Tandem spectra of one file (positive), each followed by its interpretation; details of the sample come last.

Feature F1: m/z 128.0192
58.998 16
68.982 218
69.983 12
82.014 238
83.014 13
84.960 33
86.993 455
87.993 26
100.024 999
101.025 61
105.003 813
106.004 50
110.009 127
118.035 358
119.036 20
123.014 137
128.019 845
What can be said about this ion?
Probably not a sample metabolite as such: magnesium adduct ion, MgC3H6NO3+. Confidence 0.73. Retention time: 0.2 min.

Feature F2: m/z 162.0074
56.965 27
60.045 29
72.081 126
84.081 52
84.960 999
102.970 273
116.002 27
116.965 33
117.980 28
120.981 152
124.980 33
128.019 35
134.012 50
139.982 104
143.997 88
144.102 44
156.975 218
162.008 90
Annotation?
Reads as inorganic or metal-containing ion. Confidence 0.80. Retention time: 0.2 min.

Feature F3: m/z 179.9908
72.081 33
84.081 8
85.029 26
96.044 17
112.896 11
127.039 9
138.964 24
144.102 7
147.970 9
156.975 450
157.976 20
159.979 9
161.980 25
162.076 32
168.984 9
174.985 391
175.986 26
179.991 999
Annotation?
Reads as inorganic or metal-containing ion. Confidence 0.80. Retention time: 0.2 min.

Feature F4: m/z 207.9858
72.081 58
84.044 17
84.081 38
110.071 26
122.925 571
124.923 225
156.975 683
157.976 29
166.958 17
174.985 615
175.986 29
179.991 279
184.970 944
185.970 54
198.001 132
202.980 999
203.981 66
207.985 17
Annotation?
Reads as inorganic or metal-containing ion. Confidence 0.80. Retention time: 0.2 min.

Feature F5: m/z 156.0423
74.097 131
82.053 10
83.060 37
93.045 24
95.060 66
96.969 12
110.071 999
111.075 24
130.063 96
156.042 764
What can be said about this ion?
Reads as inorganic or metal-containing ion. A better scan would help confirm this. Confidence 0.76. Retention time: 0.2 min.

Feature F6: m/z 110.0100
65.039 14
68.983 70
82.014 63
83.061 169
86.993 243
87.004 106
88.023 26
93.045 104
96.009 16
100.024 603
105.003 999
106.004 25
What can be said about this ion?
Unknown. Retention time: 0.2 min.

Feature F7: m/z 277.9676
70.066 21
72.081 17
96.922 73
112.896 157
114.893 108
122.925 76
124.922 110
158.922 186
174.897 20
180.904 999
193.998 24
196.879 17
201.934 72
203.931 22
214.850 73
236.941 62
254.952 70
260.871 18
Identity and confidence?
Reads as inorganic or metal-containing ion. Confidence 0.80. Retention time: 0.2 min.

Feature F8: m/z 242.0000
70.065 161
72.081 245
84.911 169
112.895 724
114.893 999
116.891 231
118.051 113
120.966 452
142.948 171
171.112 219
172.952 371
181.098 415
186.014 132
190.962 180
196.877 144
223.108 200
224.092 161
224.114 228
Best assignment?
Reads as inorganic or metal-containing ion. A better scan would help confirm this. Confidence 0.78. Retention time: 0.3 min.

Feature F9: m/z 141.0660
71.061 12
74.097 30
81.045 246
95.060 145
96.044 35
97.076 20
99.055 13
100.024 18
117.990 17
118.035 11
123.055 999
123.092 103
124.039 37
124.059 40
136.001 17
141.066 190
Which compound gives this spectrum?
[M+H]+ of C6H8N2O2; best candidate, uncertain: imidazole propionate, O=C(O)CCc1c[nH]cn1. Class: Azoles. Confidence 0.52. Retention time: 0.3 min.
Structure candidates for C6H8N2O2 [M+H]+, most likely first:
imidazole propionate, O=C(O)CCc1c[nH]cn1 (0.52)
2-(1,2-dihydropyrazin-2-yl)acetic acid, O=C(O)CC1C=NC=CN1 (0.05)
other (0.43)

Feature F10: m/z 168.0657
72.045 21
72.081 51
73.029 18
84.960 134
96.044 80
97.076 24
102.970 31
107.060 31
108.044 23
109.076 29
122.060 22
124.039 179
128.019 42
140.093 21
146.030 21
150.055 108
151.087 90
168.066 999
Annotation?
Composition C8H10NO3+; not identified further. Retention time: 0.3 min.

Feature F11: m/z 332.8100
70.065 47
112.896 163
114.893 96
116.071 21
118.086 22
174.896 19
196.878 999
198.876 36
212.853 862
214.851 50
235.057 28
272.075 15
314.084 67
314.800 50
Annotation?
Reads as inorganic or metal-containing ion. Confidence 0.80. Retention time: 0.3 min.

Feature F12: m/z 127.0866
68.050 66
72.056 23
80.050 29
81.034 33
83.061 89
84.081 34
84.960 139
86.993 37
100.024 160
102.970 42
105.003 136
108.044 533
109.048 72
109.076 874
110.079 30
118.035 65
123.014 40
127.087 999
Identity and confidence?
C6H11N2O+; most likely C6H10N2O as [M+H]+. No structure assigned. Retention time: 0.3 min.

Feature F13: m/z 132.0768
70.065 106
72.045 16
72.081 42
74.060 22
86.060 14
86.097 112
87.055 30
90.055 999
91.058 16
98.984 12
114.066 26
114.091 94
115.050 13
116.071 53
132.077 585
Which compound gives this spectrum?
Likely Creatine, CN(CC(=O)O)C(=N)N (C4H9N3O2, [M+H]+). Class: Carboxylic acids and derivatives. Confidence 0.88. Retention time: 0.3 min.
Structure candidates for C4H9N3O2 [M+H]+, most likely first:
Creatine, CN(CC(=O)O)C(=N)N (0.88)
other (0.12)

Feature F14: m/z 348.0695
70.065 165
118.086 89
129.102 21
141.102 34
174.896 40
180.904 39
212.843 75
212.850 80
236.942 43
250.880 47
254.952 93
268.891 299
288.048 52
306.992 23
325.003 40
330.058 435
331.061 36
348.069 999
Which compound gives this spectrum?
[M+H]+ of C10H14N5O7P; best candidate, uncertain: adenosine 5'-monophosphate, Nc1ncnc2c1ncn2C1OC(COP(=O)(O)O)C(O)C1O. Class: Purine nucleotides. A better scan would help confirm this. Confidence 0.70. Retention time: 0.3 min.
Structure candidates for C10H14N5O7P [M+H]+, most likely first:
adenosine 5'-monophosphate, Nc1ncnc2c1ncn2C1OC(COP(=O)(O)O)C(O)C1O (0.70)
2'-Adenylic acid, Nc1ncnc2c1ncn2C1OC(CO)C(O)C1OP(=O)(O)O (0.03)
other (0.27)

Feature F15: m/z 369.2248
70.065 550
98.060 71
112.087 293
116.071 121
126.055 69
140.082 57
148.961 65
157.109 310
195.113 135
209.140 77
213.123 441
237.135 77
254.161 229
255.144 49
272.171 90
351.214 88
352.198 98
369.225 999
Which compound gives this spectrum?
[M+H]+ of C16H28N6O4; probably H-arg-pro-pro-oh sulfate salt, NC(N)=NCCCC(N)C(=O)N1CCCC1C(=O)N1CCCC1C(=O)O or a near isomer. Confidence 0.76. Retention time: 0.3 min.
Structure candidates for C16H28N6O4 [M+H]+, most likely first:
H-arg-pro-pro-oh sulfate salt, NC(N)=NCCCC(N)C(=O)N1CCCC1C(=O)N1CCCC1C(=O)O (0.76)
other (0.24)

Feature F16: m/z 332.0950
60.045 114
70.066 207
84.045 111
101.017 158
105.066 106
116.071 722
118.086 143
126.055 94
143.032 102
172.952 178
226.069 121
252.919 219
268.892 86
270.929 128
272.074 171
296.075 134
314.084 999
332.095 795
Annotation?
[M+Na]+ of C11H19NO9; probably N-acetylneuraminate, CC(=O)NC1C(O)CC(O)(C(=O)O)OC1C(O)C(O)CO or a near isomer. Confidence 0.75. Retention time: 0.3 min.
Structure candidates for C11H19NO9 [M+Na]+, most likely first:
N-acetylneuraminate, CC(=O)NC1C(O)CC(O)(C(=O)O)OC1C(O)C(O)CO (0.25)
CC(=O)N(O)C1C(O)CC(O)(C(=O)O)OC1CC(O)CO (0.08)
CC(=O)NC1C(O)CC(O)(C(=O)O)OC(C(O)CO)C1O (0.08)
CC(=O)NC(O)(CC(=O)C(=O)O)CC(O)C(O)C(O)CO (0.05)
CC(=O)NC1C(O)CC(O)(C(=O)O)OC(CO)C(O)C1O (0.04)
other (0.50)

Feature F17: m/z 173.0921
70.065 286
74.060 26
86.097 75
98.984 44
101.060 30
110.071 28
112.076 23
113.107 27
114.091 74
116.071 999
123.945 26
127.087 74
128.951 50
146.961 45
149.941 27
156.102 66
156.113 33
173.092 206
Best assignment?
[M+H]+ of C7H12N2O3; probably Glycyl-L-proline, NCC(=O)N1CCCC1C(=O)O or a near isomer. Class: Carboxylic acids and derivatives. Confidence 0.86. Retention time: 0.3 min.
Structure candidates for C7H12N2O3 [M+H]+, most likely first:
Glycyl-L-proline, NCC(=O)N1CCCC1C(=O)O (0.86)
other (0.14)

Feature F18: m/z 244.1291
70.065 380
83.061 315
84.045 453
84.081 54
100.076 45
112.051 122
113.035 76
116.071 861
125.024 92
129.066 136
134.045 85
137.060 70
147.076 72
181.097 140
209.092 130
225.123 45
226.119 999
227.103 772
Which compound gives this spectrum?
Tentatively glutaminylproline, NC(=O)CCC(N)C(=O)N1CCCC1C(=O)O or a related isomer (C10H17N3O4, [M+H]+). Class: Carboxylic acids and derivatives. Confidence 0.60. Retention time: 0.4 min.
Structure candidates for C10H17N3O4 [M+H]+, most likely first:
glutaminylproline, NC(=O)CCC(N)C(=O)N1CCCC1C(=O)O (0.60)
other (0.40)

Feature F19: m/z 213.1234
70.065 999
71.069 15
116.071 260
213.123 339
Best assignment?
[M+H]+ of C10H16N2O3; probably Pro-Pro, O=C(O)C1CCCN1C(=O)C1CCCN1 or a near isomer. Class: Carboxylic acids and derivatives. Confidence 0.74. Retention time: 0.4 min.
Structure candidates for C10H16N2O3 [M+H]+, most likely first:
Pro-Pro, O=C(O)C1CCCN1C(=O)C1CCCN1 (0.74)
other (0.26)

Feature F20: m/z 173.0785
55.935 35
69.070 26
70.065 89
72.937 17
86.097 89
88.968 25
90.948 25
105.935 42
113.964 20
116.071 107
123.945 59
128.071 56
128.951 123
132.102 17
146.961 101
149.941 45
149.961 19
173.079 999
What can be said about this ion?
Reads as inorganic or metal-containing ion. A better scan would help confirm this. Confidence 0.78. Retention time: 0.4 min.

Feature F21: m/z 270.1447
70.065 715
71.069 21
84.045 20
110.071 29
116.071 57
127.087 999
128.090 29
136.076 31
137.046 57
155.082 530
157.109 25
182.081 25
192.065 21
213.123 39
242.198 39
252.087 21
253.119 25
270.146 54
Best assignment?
[M+H]+ of C12H19N3O4; probably Gly-Pro-Pro, NCC(=O)N1CCCC1C(=O)N1CCCC1C(=O)O or a near isomer. Class: Polypeptides. Confidence 0.80. Retention time: 0.4 min.
Structure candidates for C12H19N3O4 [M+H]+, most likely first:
Gly-Pro-Pro, NCC(=O)N1CCCC1C(=O)N1CCCC1C(=O)O (0.80)
other (0.20)

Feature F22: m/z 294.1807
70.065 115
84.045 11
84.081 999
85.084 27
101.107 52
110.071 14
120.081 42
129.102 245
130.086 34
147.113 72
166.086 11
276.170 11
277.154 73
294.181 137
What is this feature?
Tentatively Lysylphenylalanine, NCCCCC(N)C(=O)NC(Cc1ccccc1)C(=O)O or a related isomer (C15H23N3O3, [M+H]+). Confidence 0.58. Retention time: 0.4 min.
Structure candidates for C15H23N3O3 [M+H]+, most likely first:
Lysylphenylalanine, NCCCCC(N)C(=O)NC(Cc1ccccc1)C(=O)O (0.58)
phenylalanyllysine, NCCCCC(NC(=O)C(N)Cc1ccccc1)C(=O)O (0.06)
other (0.36)

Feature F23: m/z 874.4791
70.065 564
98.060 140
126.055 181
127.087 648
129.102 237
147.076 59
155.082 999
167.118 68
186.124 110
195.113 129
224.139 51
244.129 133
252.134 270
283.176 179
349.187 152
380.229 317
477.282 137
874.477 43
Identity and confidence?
C40H64N11O11+; most likely C40H63N11O11 as [M+H]+. No structure assigned. Confidence 0.86. Retention time: 0.5 min.
Structure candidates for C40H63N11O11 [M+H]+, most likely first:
NCCCCC(NC(=O)CNC(=O)C1CCCN1C(=O)C1CCCN1C(=O)C1CCCN1C(=O)C1CCCN1C(=O)CN)C(=O)N1CCCC1C(=O)NC(CCC(N)=O)C(=O)O (in silico) (0.14)
other (0.86)

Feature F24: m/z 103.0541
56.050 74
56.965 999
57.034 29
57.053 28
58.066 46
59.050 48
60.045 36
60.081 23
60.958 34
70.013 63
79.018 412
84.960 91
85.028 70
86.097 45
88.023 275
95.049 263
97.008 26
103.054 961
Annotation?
Composition C8H7+; not identified further. A better scan would help confirm this. Some main peaks are unassigned, so the spectrum may be mixed. Retention time: 0.5 min.

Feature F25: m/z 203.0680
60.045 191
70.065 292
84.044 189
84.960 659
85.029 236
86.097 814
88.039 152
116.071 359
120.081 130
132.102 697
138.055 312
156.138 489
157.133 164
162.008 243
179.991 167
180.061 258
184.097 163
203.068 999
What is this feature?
Small ions: 138.055 C7H8NO2+, 116.071 C5H10NO2+, 86.097 C5H12N+. Commonly read as 86.097 (leucine or isoleucine immonium), though other structures fit. Retention time: 0.5 min.

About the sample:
Sample origin: Homo sapiens
Acquired on: Q Exactive
Sample metadata: extract: 80% methanol; material: saliva; time: 12:00 h
Dataset: SEED - Saliva Dataset
